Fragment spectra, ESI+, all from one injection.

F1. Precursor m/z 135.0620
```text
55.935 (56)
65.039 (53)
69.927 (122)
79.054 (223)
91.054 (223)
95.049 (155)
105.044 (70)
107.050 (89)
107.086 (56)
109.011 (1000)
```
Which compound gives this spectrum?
Formula: undetermined. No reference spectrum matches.

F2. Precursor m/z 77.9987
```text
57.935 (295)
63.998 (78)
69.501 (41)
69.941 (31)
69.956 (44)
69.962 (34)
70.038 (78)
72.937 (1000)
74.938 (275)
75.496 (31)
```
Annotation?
Reads as inorganic or metal-containing ion.

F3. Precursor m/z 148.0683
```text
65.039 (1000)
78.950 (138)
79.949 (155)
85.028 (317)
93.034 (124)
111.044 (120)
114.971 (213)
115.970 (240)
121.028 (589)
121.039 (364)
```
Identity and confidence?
Formula: undetermined. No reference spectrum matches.

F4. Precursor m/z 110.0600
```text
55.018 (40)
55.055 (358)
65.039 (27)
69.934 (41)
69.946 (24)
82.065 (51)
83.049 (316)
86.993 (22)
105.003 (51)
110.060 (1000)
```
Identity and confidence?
C6H8NO+; most likely C6H7NO as [M+H]+. No structure assigned.
Possible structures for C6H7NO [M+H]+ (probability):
3-oxocyclopentanecarbonitrile, N#CC1CCC(=O)C1 (0.24)
something else (0.76)
Peak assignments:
55.018 C3H3O+ loss of C3H5N
55.055 C4H7+ loss of C2HNO
65.039 C5H5+ loss of CH3NO
82.065 C5H8N+ loss of CO
83.049 C5H7O+ loss of HCN
110.060 C6H8NO+ (precursor)

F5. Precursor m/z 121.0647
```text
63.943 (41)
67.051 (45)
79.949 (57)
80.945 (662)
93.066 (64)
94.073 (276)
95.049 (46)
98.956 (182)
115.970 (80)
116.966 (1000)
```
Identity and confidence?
Ion formula probably C8H9O+. Some main peaks are unassigned, so the spectrum may be mixed.

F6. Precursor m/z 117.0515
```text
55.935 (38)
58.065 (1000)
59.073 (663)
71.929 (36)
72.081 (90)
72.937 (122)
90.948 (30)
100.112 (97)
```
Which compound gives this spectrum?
Formula: undetermined. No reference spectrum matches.

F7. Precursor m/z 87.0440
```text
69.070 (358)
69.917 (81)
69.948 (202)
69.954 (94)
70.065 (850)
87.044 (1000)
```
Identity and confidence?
Formula: undetermined. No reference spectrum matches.

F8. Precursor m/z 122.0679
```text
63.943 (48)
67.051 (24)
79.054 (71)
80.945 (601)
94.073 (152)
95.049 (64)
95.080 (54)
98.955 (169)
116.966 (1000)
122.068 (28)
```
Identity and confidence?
Losses from the precursor: CO to 94.073. Formula: undetermined. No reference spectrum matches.

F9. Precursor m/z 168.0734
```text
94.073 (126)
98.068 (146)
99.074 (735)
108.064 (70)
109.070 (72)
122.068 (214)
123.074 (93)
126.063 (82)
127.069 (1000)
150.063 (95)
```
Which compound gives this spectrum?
Losses from the precursor: CH2O2 to 122.068, C2H2O3 to 94.073. Formula: undetermined. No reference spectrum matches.

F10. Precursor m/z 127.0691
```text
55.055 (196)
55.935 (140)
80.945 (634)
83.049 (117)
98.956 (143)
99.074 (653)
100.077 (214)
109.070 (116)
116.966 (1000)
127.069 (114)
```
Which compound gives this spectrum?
Losses from the precursor: CO to 99.074. Formula: undetermined. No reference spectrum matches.

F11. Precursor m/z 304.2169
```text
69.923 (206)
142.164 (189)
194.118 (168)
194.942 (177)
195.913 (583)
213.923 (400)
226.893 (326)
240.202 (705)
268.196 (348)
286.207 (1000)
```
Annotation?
Losses from the precursor: H2O to 286.207, 2 H2O to 268.196, CH2O2 + H2O to 240.202, C6H10O5 to 142.164. Formula: undetermined. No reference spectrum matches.

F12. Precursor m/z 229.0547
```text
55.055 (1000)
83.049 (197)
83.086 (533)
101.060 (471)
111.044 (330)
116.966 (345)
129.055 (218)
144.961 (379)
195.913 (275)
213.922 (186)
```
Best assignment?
Fragments with one fitting formula: 129.055 C6H9O3+, 111.044 C6H7O2+, 101.060 C5H9O2+, 83.086 C6H11+, 83.049 C5H7O+, 55.055 C4H7+. Candidate ion formulas, none certain: C6H13O9+ (score 0.50, explains 55%). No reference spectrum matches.

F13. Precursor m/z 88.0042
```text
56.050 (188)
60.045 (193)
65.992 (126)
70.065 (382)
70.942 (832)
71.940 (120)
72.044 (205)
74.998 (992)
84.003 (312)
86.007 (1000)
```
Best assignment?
Formula: undetermined. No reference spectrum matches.

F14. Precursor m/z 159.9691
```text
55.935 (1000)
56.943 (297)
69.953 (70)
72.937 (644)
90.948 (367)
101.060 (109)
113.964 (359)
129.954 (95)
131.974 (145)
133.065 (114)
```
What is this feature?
Reads as inorganic or metal-containing ion.

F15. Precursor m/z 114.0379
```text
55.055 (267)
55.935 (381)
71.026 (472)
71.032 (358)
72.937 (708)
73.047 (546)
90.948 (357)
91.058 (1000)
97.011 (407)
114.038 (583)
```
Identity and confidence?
Losses from the precursor: NH3 to 97.011, HNCO to 71.032. Fragments with one fitting formula: 55.055 C4H7+. Formula: undetermined. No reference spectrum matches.

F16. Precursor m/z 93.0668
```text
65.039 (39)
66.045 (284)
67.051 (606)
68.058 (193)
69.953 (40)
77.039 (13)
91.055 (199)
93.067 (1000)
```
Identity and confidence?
Formula: undetermined. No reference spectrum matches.

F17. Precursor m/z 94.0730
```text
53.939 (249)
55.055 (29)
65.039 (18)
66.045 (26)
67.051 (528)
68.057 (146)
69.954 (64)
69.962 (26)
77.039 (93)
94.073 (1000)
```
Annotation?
Formula: undetermined. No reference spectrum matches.

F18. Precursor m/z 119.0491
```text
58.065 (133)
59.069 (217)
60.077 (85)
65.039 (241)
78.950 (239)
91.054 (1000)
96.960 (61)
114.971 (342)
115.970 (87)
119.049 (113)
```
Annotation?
Ion formula probably C8H7O+. This spectrum alone may not be enough to confirm it.
Possible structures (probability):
Phenylacetic acid, O=C(O)Cc1ccccc1 as [M+H-H2O]+ (0.20)
Benzofuran, c1ccc2occc2c1 as [M+H]+ (0.05)
something else (0.75)
Peak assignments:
65.039 C5H5+ loss of C3H2O
91.054 C7H7+ loss of CO
119.049 C8H7O+ (precursor)

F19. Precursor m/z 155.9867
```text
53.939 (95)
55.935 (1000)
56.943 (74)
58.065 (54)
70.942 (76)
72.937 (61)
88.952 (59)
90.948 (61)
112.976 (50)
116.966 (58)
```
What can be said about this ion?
Reads as inorganic or metal-containing ion.

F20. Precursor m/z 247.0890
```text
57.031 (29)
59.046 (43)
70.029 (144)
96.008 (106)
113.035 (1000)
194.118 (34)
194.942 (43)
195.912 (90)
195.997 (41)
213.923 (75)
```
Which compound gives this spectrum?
Fragments with one fitting formula: 70.029 C3H4NO+. Formula: undetermined. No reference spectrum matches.

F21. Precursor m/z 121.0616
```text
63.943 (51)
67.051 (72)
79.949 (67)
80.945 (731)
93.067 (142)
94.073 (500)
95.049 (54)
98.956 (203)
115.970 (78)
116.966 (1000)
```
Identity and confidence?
Losses from the precursor: CO to 93.067. Formula: undetermined. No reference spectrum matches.

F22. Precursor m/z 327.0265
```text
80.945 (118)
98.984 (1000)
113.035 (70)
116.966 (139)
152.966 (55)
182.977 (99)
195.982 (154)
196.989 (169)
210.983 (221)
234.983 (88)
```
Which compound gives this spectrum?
Reads as inorganic or metal-containing ion.

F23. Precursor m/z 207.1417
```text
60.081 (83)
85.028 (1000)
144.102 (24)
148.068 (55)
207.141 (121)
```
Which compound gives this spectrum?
Candidate ion formulas, none certain: C10H23O2S+ (score 0.25, explains 55%). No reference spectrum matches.

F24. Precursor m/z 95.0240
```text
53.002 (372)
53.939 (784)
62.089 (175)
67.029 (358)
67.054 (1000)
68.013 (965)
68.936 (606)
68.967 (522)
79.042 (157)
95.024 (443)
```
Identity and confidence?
Losses from the precursor: HCN to 68.013, CO to 67.029. Fragments with one fitting formula: 68.013 C3H2NO+, 67.029 C3H3N2+. Formula: undetermined. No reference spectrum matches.

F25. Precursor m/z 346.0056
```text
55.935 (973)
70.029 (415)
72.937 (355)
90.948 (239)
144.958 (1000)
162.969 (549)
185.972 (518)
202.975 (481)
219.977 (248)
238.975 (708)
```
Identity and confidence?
Reads as inorganic or metal-containing ion.

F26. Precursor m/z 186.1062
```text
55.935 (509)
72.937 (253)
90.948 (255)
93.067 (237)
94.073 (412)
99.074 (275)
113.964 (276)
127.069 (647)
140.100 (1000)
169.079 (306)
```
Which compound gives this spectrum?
Losses from the precursor: NH3 to 169.079, CH2O2 to 140.100. Formula: undetermined. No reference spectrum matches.

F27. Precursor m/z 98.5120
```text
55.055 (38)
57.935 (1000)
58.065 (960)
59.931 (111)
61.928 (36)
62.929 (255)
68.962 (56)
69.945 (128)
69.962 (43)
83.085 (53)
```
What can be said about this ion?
Formula: undetermined. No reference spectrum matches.

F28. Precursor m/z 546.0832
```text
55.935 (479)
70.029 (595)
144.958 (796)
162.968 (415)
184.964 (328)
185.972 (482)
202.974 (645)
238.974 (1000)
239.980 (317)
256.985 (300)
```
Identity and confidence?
Reads as inorganic or metal-containing ion.

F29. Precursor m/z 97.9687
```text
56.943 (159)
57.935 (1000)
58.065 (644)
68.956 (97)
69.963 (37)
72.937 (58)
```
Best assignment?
Reads as inorganic or metal-containing ion.

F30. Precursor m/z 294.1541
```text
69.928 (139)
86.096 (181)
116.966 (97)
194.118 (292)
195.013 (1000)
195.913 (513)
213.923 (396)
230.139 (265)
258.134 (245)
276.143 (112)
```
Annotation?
Ion formula probably C12H24NO7+. Some main peaks are unassigned, so the spectrum may be mixed.

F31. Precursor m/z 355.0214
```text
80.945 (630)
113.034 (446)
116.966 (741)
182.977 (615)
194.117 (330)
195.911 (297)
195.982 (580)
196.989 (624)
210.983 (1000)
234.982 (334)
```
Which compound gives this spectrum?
Reads as inorganic or metal-containing ion.

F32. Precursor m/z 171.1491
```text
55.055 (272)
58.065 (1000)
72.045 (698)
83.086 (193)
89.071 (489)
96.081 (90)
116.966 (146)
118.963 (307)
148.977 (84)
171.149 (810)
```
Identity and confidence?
C9H19N2O+; most likely C9H18N2O as [M+H]+. No structure assigned.
Possible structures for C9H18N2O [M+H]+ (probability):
3-Cyclohexyl-1,1-dimethylurea, CN(C)C(=O)NC1CCCCC1 (0.40)
something else (0.60)
Peak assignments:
55.055 C4H7+
58.065 C3H8N+
72.045 C3H6NO+ loss of C6H13N
83.086 C6H11+ loss of C3H8N2O
89.071 C3H9N2O+ loss of C6H10
96.081 C6H10N+ loss of C3H9NO
171.149 C9H19N2O+ (precursor)

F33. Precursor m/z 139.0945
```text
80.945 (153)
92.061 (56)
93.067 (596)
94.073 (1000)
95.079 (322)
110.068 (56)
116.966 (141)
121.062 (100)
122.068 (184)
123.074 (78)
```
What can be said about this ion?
Losses from the precursor: NH3 to 122.068, CH3NO to 94.073. Formula: undetermined. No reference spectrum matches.

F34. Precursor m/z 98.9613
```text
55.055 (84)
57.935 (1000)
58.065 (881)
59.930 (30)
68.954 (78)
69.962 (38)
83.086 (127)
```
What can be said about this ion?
Formula: undetermined. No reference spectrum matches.
